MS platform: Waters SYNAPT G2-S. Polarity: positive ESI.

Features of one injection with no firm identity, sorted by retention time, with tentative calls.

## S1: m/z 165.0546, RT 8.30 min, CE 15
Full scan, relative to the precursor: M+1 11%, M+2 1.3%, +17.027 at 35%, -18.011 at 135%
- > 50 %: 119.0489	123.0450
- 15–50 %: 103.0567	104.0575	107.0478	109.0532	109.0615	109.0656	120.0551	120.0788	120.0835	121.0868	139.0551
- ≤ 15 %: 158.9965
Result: Tentative composition C9H9O3+.

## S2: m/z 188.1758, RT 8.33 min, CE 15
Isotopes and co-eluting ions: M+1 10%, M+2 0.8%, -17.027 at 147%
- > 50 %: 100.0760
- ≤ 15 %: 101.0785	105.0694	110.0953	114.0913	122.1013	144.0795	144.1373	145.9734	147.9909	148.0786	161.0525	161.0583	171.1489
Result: The ion is C9H22N3O+. This scan alone may not settle the call.
Chance of each structure for C9H21N3O [M+H]+: N1-Acetylspermidine, CC(=O)NCCCNCCCCN (0.10); not listed (0.90)
Peak formulas, by exact mass: 171.1489 C9H19N2O+ (loss of NH3); 100.0760 C5H10NO+ (loss of C4H12N2)

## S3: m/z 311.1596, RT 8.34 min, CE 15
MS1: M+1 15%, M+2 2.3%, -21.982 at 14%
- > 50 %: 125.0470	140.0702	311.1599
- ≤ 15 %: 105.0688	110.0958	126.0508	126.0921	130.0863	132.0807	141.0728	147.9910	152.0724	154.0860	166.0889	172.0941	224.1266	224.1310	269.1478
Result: C15H23N2O5+; most likely C15H22N2O5 as [M+H]+. No structure assigned. Likely class: Carboxylic acids and derivatives.
Peak formulas, by exact mass: 311.1599 precursor; 154.0860 C8H12NO2+; 140.0702 C7H10NO2+; 130.0863 C6H12NO2+; 125.0470 C6H7NO2+•; 110.0958 C7H12N+

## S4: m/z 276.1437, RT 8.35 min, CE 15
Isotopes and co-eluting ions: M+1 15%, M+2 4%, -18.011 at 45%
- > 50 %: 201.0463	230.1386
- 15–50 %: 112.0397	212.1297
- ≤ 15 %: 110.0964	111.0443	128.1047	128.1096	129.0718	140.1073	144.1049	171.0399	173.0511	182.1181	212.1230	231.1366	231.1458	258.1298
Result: Tentative composition C12H22NO6+. This scan alone may not settle the call.

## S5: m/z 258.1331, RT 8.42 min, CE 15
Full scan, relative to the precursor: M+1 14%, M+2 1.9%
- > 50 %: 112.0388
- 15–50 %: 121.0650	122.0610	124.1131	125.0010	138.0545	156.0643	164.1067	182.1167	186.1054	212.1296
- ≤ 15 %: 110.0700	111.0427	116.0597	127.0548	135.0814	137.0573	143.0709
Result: Tentative composition C12H20NO5+.
Peak formulas, by exact mass: 182.1167 C10H16NO2+ (loss of C2H4O3); 164.1067 C10H14NO+ (loss of C2H6O4); 143.0709 C7H11O3+; 138.0545 C7H8NO2+; 135.0814 C9H11O+; 127.0548 C10H7+; 124.1131 C8H14N+; 122.0610 C7H8NO+; 121.0650 C8H9O+; 112.0388 C5H6NO2+

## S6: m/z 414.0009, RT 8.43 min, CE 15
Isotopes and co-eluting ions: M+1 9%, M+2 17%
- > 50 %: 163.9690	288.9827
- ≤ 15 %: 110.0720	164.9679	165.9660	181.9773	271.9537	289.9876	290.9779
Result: Likely inorganic or metal-containing ion.

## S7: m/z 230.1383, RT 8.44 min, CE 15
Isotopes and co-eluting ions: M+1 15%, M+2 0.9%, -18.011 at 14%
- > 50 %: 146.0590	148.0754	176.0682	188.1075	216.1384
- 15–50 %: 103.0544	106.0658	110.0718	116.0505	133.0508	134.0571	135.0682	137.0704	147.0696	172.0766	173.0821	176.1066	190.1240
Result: Tentative composition C11H20NO4+. Possibly formed in the source.

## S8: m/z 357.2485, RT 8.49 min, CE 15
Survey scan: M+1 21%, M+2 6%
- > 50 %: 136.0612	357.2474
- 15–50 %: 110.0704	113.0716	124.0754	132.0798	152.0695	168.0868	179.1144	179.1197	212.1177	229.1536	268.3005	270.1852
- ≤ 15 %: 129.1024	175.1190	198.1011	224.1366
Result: Fragments with one fitting formula: 129.1024 C6H13N2O+, 113.0716 C5H9N2O+.

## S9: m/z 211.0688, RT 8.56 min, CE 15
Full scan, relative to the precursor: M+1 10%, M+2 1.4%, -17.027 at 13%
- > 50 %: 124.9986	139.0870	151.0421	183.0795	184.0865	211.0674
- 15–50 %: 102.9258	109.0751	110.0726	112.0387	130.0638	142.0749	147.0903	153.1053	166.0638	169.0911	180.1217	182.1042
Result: Fragments with one fitting formula: 139.0870 C7H11N2O+, 112.0387 C5H6NO2+.

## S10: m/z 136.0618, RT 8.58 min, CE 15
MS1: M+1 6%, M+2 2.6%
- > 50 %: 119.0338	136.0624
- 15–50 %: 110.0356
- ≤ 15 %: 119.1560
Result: The ion is C5H6N5+. This scan alone may not settle the call.

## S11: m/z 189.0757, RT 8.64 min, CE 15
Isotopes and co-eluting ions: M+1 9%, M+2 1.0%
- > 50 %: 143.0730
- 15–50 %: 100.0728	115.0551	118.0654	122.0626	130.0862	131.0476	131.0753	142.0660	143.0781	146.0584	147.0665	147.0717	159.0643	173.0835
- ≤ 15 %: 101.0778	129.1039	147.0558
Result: Mass differences fit C2H2O to 147.0665. Fragments with one fitting formula: 118.0654 C8H8N+, 115.0551 C9H7+.

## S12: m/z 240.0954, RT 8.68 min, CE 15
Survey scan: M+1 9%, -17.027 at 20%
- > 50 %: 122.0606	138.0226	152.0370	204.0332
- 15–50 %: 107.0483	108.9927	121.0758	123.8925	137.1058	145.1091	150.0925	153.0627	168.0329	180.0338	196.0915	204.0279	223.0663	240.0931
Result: No confident match or formula.

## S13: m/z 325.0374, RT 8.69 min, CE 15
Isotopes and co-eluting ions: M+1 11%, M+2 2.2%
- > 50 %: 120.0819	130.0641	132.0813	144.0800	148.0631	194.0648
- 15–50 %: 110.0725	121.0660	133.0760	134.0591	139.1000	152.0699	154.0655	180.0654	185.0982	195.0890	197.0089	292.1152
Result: No annotation.

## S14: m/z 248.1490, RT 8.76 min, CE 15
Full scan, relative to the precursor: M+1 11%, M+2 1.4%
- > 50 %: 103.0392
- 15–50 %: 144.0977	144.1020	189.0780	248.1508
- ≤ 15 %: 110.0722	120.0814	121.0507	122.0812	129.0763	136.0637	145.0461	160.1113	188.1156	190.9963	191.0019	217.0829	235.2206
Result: C11H22NO5+; most likely C11H21NO5 as [M+H]+. No structure assigned. This scan alone may not settle the call.
Peak formulas, by exact mass: 248.1508 precursor; 144.1020 C7H14NO2+; 122.0812 C4H12NO3+; 120.0814 C8H10N+; 103.0392 C4H7O3+

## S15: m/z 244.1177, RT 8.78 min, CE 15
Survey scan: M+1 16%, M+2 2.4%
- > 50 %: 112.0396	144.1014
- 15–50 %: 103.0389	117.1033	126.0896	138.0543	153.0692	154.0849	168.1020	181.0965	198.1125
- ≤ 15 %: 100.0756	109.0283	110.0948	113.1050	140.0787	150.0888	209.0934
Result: Tentative composition C11H18NO5+.
Peak formulas, by exact mass: 198.1125 C10H16NO3+ (loss of CH2O2); 168.1020 C9H14NO2+ (loss of C2H4O3); 144.1014 C7H14NO2+; 138.0543 C7H8NO2+; 112.0396 C5H6NO2+; 109.0283 C6H5O2+; 103.0389 C4H7O3+; 100.0756 C5H10NO+
